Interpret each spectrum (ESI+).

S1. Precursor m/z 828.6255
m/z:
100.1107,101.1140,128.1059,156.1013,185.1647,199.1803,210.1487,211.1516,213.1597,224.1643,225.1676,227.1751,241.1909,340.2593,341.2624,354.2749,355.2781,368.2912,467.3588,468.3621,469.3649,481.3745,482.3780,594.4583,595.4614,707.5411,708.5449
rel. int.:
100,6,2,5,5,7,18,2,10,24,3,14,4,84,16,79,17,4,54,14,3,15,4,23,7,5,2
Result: Tentative composition C46H82N7O6+. Confidence 0.51. Elutes at 550 s.
Assigned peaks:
- 227.1751 C12H23N2O2+
- 224.1643 C13H22NO2+
- 210.1487 C12H20NO2+
- 199.1803 C11H23N2O+
- 185.1647 C10H21N2O+
- 100.1107 C6H14N+

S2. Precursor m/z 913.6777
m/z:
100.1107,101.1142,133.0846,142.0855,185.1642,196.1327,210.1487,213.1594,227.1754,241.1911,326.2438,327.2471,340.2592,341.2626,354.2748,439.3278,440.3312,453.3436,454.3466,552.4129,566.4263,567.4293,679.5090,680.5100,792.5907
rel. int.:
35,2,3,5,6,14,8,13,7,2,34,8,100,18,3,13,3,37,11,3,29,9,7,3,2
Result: Likely formula C50H88N8O7 ([M+H]+, ion C50H89N8O7+). Confidence 0.78. Elutes at 553 s.
Assigned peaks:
- 210.1487 C12H20NO2+
- 196.1327 C11H18NO2+
- 185.1642 C10H21N2O+
- 100.1107 C6H14N+
Candidates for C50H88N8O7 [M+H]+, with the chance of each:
- 0.13 CC(C)C(NC(=O)C(C(C)C)N(C)C)C(=O)N(C)C(C(=O)N(C)C(C(=O)N(C)C(C(=O)N(C)C(C(=O)N(C)C(C(=O)NCCc1ccccc1)C(C)C)C(C)C)C(C)C)C(C)C)C(C)C (in silico)
- 0.07 CNC(CC(C)C)C(=O)N(C)C(C(=O)NC(C(=O)N(C)C(C(=O)N(C)C(C(=O)N(C)C(C(=O)N(C)C(C(=O)NCCc1ccccc1)C(C)C)C(C)C)C(C)C)C(C)C)C(C)C)C(C)C
- 0.80 none of these

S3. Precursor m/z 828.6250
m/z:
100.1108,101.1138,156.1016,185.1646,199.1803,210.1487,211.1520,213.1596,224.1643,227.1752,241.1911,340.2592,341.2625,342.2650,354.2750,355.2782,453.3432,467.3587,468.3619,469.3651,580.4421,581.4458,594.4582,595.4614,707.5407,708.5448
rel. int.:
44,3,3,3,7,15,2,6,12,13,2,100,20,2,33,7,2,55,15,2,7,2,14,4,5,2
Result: Tentative composition C46H82N7O6+. Confidence 0.51. Elutes at 555 s.
Assigned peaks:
- 227.1752 C12H23N2O2+
- 224.1643 C13H22NO2+
- 210.1487 C12H20NO2+
- 199.1803 C11H23N2O+
- 100.1108 C6H14N+

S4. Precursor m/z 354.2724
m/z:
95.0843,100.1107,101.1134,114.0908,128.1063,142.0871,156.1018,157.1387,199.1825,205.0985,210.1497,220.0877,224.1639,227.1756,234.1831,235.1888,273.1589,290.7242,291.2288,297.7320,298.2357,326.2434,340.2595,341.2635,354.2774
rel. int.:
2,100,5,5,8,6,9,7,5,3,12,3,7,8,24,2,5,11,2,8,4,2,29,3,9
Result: Fragments with one fitting formula: 100.1107 C6H14N+. Candidate ion formulas, none certain: C19H36N3O3+ 0.31. Elutes at 555 s.

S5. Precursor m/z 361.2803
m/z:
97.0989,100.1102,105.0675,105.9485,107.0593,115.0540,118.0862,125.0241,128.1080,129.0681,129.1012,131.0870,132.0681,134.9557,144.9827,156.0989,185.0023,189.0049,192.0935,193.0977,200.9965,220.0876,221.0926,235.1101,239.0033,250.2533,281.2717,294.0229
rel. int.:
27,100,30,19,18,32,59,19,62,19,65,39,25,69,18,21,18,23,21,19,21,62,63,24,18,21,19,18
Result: Fragments with one fitting formula: 128.1080 C7H14NO+, 118.0862 C5H12NO2+, 100.1102 C6H14N+, 97.0989 C7H13+. Elutes at 559 s.

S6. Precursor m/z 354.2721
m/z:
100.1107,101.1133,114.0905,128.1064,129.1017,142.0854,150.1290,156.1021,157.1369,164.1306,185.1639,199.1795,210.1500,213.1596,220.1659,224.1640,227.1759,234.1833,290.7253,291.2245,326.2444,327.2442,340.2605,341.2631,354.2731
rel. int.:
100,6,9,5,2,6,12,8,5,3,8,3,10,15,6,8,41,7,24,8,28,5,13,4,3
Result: Fragments with one fitting formula: 100.1107 C6H14N+. Candidate ion formulas, none certain: C19H36N3O3+ 0.29. Elutes at 561 s.

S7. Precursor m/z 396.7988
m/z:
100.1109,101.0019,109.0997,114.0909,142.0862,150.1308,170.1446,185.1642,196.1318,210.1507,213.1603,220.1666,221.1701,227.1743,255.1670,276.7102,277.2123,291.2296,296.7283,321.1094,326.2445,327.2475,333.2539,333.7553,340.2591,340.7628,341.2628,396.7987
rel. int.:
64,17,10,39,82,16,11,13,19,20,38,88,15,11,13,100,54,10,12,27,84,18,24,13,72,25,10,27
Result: Fragments with one fitting formula: 100.1109 C6H14N+. Elutes at 562 s.

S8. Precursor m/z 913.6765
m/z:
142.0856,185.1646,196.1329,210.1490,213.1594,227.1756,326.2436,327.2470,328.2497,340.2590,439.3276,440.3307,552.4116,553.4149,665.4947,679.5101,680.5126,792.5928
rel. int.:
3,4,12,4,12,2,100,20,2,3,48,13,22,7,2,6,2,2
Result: Likely formula C50H88N8O7 ([M+H]+, ion C50H89N8O7+). This scan alone may not settle the call. Confidence 0.73. Elutes at 563 s.
Assigned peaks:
- 196.1329 C11H18NO2+
Candidates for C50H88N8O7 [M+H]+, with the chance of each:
- 0.10 CC(C)C(NC(=O)C(C(C)C)N(C)C)C(=O)N(C)C(C(=O)N(C)C(C(=O)N(C)C(C(=O)N(C)C(C(=O)N(C)C(C(=O)NCCc1ccccc1)C(C)C)C(C)C)C(C)C)C(C)C)C(C)C (in silico)
- 0.05 CNC(CC(C)C)C(=O)N(C)C(C(=O)NC(C(=O)N(C)C(C(=O)N(C)C(C(=O)N(C)C(C(=O)N(C)C(C(=O)NCCc1ccccc1)C(C)C)C(C)C)C(C)C)C(C)C)C(C)C)C(C)C
- 0.85 none of these

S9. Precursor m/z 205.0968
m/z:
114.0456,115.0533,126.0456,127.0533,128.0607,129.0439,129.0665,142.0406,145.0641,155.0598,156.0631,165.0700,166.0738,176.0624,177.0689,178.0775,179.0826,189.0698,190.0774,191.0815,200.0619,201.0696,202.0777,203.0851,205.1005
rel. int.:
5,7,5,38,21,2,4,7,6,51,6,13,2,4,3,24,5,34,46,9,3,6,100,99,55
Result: Tentative composition C16H13+. Elutes at 572 s.

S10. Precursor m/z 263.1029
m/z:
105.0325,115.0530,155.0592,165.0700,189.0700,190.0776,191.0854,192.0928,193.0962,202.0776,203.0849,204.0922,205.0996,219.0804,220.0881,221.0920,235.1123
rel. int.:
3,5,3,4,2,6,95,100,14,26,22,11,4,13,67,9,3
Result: Candidate ion formulas, none certain: C18H15O2+ 0.29; C10H19N2O4S+ 0.17; C16H16NaO2+ 0.09. Elutes at 573 s.

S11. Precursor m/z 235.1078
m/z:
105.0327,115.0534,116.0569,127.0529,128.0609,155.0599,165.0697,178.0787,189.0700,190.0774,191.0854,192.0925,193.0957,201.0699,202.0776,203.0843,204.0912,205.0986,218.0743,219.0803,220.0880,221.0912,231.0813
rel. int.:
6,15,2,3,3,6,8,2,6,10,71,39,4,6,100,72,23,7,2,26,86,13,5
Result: Candidate ion formulas, none certain: C17H15O+ 0.44. Elutes at 573 s.

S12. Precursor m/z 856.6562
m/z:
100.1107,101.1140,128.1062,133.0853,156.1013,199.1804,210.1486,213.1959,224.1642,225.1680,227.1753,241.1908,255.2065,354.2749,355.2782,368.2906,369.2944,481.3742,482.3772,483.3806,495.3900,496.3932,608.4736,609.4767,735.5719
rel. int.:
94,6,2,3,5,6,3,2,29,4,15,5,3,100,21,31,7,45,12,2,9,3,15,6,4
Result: Tentative composition C48H86N7O6+. Confidence 0.54. Elutes at 581 s.
Assigned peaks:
- 227.1753 C12H23N2O2+
- 224.1642 C13H22NO2+
- 199.1804 C11H23N2O+
- 100.1107 C6H14N+

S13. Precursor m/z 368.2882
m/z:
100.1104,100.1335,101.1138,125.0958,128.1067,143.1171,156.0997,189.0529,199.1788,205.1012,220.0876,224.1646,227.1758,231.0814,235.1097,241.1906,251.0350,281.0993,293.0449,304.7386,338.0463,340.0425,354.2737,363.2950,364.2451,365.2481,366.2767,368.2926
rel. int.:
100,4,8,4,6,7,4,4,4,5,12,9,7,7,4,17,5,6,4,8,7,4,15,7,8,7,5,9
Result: Fragments with one fitting formula: 100.1104 C6H14N+. Candidate ion formulas, none certain: C20H38N3O3+ 0.15. Elutes at 582 s.

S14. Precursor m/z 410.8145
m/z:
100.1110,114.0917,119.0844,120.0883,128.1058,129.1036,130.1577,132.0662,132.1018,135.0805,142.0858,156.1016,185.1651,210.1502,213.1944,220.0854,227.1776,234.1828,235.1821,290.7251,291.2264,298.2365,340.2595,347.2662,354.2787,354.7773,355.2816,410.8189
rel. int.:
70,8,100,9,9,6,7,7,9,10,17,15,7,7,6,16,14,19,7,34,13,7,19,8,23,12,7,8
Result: Fragments with one fitting formula: 130.1577 C8H20N+, 100.1110 C6H14N+. Elutes at 583 s.

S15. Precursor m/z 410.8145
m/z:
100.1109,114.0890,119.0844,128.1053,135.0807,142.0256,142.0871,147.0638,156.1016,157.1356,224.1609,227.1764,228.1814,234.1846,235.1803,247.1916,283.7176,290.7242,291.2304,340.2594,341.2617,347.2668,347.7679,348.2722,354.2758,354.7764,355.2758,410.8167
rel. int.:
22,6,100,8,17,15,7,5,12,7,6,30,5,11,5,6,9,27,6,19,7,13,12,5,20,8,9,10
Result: Fragments with one fitting formula: 100.1109 C6H14N+. Elutes at 587 s.

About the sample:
Species: Photorhabdus or Xenorhabdus
Mass spectrometer: impact
Preparation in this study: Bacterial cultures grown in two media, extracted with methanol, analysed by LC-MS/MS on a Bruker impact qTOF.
Method: Bruker impact qTOF LC-MS/MS
Material: bacterial culture extract
Extract: methanol
Project: PhotoXeno Thai screen
